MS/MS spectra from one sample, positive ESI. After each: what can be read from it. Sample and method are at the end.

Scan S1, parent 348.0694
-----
(119.0354 9%) "C5H3N4+"
(136.0621 100%) "C5H6N5+"
(137.0648 7%)
-----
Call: [M+H]+ of C10H14N5O7P; probably adenosine 5'-monophosphate, Nc1ncnc2c1ncn2C1OC(COP(=O)(O)O)C(O)C1O or a near isomer. (p = 0.84). RT 82 s. CE 15.
Possible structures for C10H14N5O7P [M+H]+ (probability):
adenosine 5'-monophosphate, Nc1ncnc2c1ncn2C1OC(COP(=O)(O)O)C(O)C1O: 0.29
3'-AMP, Nc1ncnc2c1ncn2C1OC(CO)C(OP(=O)(O)O)C1O: 0.05
2'-Adenylic acid, Nc1ncnc2c1ncn2C1OC(CO)C(O)C1OP(=O)(O)O: 0.04
something else: 0.62

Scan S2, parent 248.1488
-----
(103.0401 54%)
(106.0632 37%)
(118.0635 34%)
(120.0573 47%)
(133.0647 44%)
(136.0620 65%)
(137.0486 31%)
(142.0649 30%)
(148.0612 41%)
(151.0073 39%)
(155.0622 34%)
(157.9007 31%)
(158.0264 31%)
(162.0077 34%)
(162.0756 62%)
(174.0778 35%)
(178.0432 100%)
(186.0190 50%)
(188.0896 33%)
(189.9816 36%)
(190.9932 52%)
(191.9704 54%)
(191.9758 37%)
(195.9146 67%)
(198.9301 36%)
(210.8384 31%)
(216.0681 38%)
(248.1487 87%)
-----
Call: Low-mass fragments fit 174.0778 C8H8N5+. RT 91 s. CE 15.

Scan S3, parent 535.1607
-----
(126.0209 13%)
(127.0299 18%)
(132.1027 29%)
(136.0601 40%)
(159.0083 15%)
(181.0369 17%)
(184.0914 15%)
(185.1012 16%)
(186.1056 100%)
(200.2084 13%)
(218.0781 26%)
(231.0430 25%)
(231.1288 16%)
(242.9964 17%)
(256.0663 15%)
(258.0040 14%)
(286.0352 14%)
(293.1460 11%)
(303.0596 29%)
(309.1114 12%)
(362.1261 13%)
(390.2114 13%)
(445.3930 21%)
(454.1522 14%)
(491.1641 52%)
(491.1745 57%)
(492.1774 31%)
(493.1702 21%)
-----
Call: Neutral losses: CO2 to 491.1745. Low-mass fragments fit 132.1027 C6H14NO2+. RT 92 s. CE 15.

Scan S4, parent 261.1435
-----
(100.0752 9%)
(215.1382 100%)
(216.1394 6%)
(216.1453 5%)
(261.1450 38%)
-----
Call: The ion is C11H21N2O5+. This scan alone may not settle the call. RT 95 s. CE 15.

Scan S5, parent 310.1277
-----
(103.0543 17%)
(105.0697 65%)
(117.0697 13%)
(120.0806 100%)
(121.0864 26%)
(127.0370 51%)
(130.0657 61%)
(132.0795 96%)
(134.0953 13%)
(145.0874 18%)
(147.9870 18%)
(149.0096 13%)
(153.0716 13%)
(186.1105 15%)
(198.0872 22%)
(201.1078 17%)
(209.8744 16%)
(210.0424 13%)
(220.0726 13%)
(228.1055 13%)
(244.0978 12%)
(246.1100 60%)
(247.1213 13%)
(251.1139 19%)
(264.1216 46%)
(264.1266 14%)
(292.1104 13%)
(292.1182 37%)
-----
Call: Best ion formula, uncertain: C15H20NO6+. The call may need more than this one scan. RT 96 s. CE 15.

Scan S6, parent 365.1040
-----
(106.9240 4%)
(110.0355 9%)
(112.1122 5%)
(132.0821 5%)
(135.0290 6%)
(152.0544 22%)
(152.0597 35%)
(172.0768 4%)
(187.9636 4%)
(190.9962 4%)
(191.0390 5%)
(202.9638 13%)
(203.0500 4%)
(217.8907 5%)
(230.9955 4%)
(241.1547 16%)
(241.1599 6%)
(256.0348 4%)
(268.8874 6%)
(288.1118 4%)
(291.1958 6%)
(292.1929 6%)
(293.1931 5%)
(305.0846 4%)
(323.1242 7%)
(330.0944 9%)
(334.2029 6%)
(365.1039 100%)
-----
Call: Neutral losses: C2H4O2 to 305.0846. Low-mass fragments fit 112.1122 C7H14N+. RT 100 s. CE 15.

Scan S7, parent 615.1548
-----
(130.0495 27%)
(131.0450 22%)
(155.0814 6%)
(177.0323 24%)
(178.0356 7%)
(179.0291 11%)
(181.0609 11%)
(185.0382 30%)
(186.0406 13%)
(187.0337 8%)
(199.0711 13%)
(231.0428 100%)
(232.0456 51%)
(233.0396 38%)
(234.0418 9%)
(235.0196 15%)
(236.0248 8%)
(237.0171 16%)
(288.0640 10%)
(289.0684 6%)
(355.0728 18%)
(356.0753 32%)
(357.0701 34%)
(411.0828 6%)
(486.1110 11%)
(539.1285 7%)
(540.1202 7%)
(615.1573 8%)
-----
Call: Low-mass fragments fit 130.0495 C5H8NO3+. RT 103 s. CE 15.

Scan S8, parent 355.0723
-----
(100.0215 10%) "C4H6NS+"
(110.0725 14%)
(111.0560 9%) "C5H7N2O+"
(113.0348 35%) "C4H5N2O2+"
(116.0174 21%) "C4H6NOS+"
(122.9931 11%)
(123.0818 12%)
(130.0505 46%) "C5H8NO3+"
(131.0434 34%)
(131.0472 25%) "C7H5N3+•"
(131.9942 17%) "C4H6NS2+"
(132.0481 19%) "C5H10NOS+"
(136.9900 8%) "C3H5O4S+"
(144.0110 20%) "C5H6NO2S+"
(160.0037 10%)
(160.0750 9%)
(160.9996 9%)
(162.0192 22%)
(162.0275 20%)
(166.9716 13%)
(175.1035 8%)
(177.0324 100%) "C5H9N2O3S+"
(182.9575 13%)
(235.0198 32%)
(237.0155 9%)
(266.0777 10%)
(285.0830 8%)
(296.1098 8%)
-----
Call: Best ion formula, uncertain: C10H19N4O6S2+. (p = 0.59). RT 103 s. CE 15.
Possible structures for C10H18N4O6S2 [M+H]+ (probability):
Cys-Gly disulfide, NC(CSSCC(N)C(=O)NCC(=O)O)C(=O)NCC(=O)O: 0.44
NCC(=O)NC(CSSCC(NC(=O)CN)C(=O)O)C(=O)O: 0.03
something else: 0.53

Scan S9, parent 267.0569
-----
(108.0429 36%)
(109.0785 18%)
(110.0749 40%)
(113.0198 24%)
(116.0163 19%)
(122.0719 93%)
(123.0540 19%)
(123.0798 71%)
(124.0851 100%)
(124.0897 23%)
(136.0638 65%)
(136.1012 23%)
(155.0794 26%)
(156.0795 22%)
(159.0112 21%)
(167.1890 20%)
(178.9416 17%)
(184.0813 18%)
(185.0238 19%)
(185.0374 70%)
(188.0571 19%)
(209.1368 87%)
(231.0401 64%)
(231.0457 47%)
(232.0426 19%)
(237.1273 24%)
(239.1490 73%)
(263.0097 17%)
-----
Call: Not annotated. RT 116 s. CE 15.

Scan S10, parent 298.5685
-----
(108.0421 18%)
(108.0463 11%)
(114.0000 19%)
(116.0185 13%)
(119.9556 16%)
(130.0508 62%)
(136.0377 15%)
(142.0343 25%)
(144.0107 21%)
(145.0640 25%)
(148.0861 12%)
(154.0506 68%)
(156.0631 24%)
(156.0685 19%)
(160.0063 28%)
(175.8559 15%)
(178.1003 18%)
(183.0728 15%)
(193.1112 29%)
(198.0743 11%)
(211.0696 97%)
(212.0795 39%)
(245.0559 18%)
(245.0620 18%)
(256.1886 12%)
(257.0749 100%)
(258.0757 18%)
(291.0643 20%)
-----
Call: Reads as multiply charged ion. Another ion of the same compound would help confirm this. (p = 0.90). RT 124 s. CE 15.

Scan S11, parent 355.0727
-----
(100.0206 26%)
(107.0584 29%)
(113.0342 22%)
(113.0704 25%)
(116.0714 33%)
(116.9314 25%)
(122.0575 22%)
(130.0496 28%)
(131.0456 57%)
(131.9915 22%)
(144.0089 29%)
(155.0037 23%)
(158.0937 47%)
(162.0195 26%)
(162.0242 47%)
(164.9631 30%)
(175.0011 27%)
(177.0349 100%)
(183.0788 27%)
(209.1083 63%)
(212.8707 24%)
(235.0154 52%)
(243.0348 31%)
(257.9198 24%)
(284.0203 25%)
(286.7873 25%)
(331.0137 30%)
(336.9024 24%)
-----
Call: Low-mass fragments fit 130.0496 C5H8NO3+, 116.0714 C5H10NO2+, 113.0342 C4H5N2O2+. RT 136 s. CE 15.

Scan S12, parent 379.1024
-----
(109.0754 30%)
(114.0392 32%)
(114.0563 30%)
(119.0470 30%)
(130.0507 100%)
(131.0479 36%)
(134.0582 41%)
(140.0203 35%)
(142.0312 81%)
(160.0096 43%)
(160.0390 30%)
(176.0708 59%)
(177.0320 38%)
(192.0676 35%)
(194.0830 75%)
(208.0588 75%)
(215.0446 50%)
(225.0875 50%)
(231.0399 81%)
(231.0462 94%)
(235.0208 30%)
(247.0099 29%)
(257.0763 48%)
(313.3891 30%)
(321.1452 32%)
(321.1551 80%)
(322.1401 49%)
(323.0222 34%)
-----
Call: Reads as multiply charged ion. Another ion of the same compound would help confirm this. (p = 0.90). RT 138 s. CE 15.

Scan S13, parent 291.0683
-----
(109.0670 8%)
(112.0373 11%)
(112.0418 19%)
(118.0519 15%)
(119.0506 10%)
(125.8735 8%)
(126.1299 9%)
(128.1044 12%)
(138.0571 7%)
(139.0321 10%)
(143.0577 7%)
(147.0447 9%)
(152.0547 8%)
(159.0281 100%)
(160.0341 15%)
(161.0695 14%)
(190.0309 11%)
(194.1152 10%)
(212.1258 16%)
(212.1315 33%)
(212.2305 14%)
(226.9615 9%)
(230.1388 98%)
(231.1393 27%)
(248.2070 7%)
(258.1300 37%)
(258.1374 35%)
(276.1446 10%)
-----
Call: The ion is C10H12N4NaO5+. This scan alone may not settle the call. Much of the strong signal is not assigned to this ion. RT 146 s. CE 15.

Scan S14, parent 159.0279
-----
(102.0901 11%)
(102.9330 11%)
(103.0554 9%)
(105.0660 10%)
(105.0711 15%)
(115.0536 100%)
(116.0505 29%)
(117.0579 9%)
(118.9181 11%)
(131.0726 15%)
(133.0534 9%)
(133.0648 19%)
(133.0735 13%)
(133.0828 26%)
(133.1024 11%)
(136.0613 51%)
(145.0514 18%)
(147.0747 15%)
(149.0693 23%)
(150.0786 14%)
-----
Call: Unknown. RT 154 s. CE 15.

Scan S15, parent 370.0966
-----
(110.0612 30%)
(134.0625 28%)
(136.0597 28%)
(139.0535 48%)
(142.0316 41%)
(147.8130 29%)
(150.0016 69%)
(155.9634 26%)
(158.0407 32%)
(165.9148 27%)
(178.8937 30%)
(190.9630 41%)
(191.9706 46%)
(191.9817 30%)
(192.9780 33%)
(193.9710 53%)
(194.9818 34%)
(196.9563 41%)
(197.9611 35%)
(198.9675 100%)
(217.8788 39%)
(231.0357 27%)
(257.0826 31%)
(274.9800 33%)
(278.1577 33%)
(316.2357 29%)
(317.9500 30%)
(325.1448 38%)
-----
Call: Reads as multiply charged ion. Another ion of the same compound would help confirm this. (p = 0.90). RT 158 s. CE 15.

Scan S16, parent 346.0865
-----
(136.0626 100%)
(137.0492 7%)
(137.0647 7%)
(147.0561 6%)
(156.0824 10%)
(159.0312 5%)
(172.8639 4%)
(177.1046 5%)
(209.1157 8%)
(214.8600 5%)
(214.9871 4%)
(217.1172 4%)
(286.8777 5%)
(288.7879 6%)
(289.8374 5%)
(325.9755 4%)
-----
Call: Reads as multiply charged ion. Another ion of the same compound would help confirm this. (p = 0.90). RT 159 s. CE 15.

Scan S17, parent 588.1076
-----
(136.0618 100%) "C5H6N5+"
(137.0650 8%)
(191.9737 5%)
(232.0832 7%)
(262.9850 22%)
(327.0010 18%)
(348.0655 4%)
(428.0353 24%)
-----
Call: [M+H]+ of C17H27N5O14P2; a weak lead is CCOC1OC(COP(=O)(O)OP(=O)(O)OCC2OC(n3cnc4c(N)ncnc43)C(O)C2O)C(O)C1O or something close to it. Likely class: Purine nucleotides. (p = 0.68). RT 180 s. CE 15.
Possible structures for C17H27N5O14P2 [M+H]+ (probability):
CCOC1OC(COP(=O)(O)OP(=O)(O)OCC2OC(n3cnc4c(N)ncnc43)C(O)C2O)C(O)C1O: 0.68
Nc1ncnc2c1ncn2C1OC(COP(=O)(O)OP(=O)(O)OC2CC(CO)C(O)C(O)C2O)C(O)C1O: 0.03
something else: 0.29

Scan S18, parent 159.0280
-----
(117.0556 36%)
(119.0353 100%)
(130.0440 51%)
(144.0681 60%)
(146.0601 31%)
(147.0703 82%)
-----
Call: The ion is C6H7O5+. Much of the strong signal is not assigned to this ion. RT 187 s. CE 15.

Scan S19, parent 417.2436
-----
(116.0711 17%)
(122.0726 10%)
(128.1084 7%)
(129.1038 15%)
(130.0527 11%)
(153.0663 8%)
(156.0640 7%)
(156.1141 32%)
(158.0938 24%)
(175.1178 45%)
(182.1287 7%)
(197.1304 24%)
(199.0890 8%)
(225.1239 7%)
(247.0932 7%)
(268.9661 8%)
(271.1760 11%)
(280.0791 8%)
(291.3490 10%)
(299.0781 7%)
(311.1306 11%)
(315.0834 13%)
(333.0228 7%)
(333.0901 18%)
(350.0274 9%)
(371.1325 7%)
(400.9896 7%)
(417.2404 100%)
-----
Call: Low-mass fragments fit 153.0663 C7H9N2O2+, 116.0711 C5H10NO2+. RT 212 s. CE 15.

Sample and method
Acquired on: Waters SYNAPT G2-S
